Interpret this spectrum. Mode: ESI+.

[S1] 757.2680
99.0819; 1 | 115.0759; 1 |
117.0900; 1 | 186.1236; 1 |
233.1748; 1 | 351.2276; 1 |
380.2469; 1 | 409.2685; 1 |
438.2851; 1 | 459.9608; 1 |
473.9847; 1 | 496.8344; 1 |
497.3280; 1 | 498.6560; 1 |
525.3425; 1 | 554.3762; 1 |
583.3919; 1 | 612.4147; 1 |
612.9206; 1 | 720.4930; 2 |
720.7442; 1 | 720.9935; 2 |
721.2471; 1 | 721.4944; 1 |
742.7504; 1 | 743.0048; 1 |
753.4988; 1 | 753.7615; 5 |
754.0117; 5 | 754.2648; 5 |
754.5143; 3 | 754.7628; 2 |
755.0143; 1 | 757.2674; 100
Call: Neutral losses: 2 H2O to 721.2471. By mass alone: 115.0759 C6H11O2+. Retention 522 s.

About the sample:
Instrument: impact HD
Sample: run type: pooled QC
Title: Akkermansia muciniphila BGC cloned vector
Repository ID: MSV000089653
